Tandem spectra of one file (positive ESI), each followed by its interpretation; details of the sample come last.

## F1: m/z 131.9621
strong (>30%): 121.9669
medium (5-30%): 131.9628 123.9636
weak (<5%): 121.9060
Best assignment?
Reads as inorganic or metal-containing ion. A better scan would help confirm this. Confidence 0.74. tR 13.5 min.

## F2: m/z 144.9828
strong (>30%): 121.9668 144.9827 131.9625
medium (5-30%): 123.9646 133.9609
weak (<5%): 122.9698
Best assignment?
Reads as inorganic or metal-containing ion. Confidence 0.80. tR 13.6 min.

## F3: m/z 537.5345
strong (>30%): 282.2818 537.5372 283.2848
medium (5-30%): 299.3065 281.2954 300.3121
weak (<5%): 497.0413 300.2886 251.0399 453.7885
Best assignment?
The ion is C34H69N2O2+. A better scan would help confirm this. tR 14.3 min.

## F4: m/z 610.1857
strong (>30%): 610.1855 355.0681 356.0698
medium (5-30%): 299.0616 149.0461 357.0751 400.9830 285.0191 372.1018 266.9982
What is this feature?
Reads as siloxane background ion. A better scan would help confirm this. Confidence 0.93. tR 14.4 min.

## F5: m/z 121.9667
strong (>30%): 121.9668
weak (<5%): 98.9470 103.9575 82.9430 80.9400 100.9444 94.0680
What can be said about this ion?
Reads as inorganic or metal-containing ion. Confidence 0.65. tR 14.5 min.

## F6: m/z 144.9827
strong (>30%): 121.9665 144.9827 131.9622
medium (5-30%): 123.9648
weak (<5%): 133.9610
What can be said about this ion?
Reads as inorganic or metal-containing ion. Confidence 0.80. tR 14.5 min.

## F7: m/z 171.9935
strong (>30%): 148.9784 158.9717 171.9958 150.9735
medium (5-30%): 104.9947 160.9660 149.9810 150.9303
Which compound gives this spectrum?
Reads as inorganic or metal-containing ion. Confidence 0.80. tR 14.6 min.

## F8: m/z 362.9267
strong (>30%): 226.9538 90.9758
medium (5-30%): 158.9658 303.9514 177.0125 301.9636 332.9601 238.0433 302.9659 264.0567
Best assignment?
Reads as inorganic or metal-containing ion. Confidence 0.80. tR 14.6 min.

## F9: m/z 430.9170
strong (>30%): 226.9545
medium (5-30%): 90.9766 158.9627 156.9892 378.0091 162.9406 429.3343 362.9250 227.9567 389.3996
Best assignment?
Reads as inorganic or metal-containing ion. Confidence 0.80. tR 14.6 min.

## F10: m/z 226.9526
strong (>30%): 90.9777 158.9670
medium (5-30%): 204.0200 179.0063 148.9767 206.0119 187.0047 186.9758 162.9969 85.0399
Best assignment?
Likely salt cluster ion: C3HO4F3Na3+. A better scan would help confirm this. Confidence 0.95. tR 14.6 min.

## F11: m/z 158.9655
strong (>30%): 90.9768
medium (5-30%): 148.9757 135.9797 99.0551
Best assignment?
Reads as inorganic or metal-containing ion. Confidence 0.65. tR 14.6 min.

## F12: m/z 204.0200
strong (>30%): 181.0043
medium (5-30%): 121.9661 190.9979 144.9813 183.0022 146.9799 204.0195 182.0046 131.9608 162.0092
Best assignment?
Likely iron adduct ion: FeC5H12N2O3+. Confidence 0.84. tR 14.6 min.

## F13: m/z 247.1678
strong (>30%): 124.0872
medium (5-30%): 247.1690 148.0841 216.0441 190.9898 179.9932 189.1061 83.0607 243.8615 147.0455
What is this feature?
Best ion formula, uncertain: C12H19N6+. Confidence 0.70. tR 14.6 min.
Peak formulas, by exact mass: 83.0607 C4H7N2+; 124.0872 C6H10N3+

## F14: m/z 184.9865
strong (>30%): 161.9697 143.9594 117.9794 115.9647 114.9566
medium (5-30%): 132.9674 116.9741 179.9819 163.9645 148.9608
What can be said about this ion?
Reads as inorganic or metal-containing ion. Confidence 0.80. tR 14.7 min.

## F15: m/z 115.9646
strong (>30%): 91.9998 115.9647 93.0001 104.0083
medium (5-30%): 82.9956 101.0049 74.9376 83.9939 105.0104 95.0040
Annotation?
Reads as inorganic or metal-containing ion. A better scan would help confirm this. Confidence 0.77. tR 14.7 min.

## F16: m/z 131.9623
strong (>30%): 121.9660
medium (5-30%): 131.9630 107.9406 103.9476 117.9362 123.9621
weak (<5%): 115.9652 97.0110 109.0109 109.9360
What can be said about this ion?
Reads as inorganic or metal-containing ion. A better scan would help confirm this. Confidence 0.78. tR 14.7 min.

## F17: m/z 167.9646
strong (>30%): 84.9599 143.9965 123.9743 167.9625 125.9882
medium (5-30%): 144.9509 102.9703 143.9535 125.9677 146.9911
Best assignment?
Reads as inorganic or metal-containing ion. Confidence 0.65. tR 14.7 min.

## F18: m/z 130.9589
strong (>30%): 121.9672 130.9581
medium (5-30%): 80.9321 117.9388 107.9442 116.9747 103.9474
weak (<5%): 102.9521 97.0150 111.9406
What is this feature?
Reads as inorganic or metal-containing ion. Confidence 0.80. tR 14.7 min.

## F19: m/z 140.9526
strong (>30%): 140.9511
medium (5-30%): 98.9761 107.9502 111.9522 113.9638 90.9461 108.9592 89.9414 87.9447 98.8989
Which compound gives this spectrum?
Reads as inorganic or metal-containing ion. Confidence 0.65. tR 14.7 min.

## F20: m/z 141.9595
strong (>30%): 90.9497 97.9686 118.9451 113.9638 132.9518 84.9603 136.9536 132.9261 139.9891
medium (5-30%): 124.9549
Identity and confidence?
Reads as inorganic or metal-containing ion. Confidence 0.65. tR 14.8 min.

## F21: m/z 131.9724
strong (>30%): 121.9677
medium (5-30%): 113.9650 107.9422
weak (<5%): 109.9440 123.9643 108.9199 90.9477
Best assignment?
Reads as inorganic or metal-containing ion. Confidence 0.80. tR 14.8 min.

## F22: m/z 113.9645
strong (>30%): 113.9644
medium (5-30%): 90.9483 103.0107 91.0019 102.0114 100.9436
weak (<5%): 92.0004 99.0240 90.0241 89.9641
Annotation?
Likely iron adduct ion: FeC2H4NO+. A better scan would help confirm this. Confidence 0.88. tR 14.8 min.

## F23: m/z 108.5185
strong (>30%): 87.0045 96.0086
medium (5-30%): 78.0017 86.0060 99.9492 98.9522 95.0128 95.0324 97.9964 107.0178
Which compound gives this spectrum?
Unknown. tR 14.8 min.

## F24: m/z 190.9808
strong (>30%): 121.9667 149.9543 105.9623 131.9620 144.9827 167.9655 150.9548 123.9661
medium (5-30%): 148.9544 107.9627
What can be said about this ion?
Reads as inorganic or metal-containing ion. Confidence 0.80. tR 14.8 min.

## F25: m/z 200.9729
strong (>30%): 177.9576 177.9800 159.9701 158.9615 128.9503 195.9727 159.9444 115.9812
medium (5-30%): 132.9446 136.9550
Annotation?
Reads as inorganic or metal-containing ion. Confidence 0.80. tR 14.8 min.

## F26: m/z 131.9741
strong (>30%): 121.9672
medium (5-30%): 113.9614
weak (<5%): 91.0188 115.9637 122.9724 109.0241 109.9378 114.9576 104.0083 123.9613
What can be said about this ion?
Reads as inorganic or metal-containing ion. Confidence 0.80. tR 14.9 min.

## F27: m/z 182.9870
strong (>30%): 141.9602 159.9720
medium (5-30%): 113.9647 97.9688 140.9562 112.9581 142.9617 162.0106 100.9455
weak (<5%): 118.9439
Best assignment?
Reads as inorganic or metal-containing ion. Confidence 0.80. tR 14.9 min.

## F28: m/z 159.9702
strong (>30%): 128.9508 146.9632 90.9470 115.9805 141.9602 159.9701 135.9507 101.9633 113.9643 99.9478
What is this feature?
Reads as inorganic or metal-containing ion. Confidence 0.65. tR 14.9 min.

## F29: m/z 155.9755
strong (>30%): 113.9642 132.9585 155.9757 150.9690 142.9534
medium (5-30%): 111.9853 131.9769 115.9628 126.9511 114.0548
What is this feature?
Reads as inorganic or metal-containing ion. Confidence 0.80. tR 14.9 min.

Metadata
Source: Citrus sinensis
Mass spectrometer: maXis 4G
Preparation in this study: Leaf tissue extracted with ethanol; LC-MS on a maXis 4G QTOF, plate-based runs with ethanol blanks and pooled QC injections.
Extract: ethanol
Material: leaf
Strain: Valencia orange
Title: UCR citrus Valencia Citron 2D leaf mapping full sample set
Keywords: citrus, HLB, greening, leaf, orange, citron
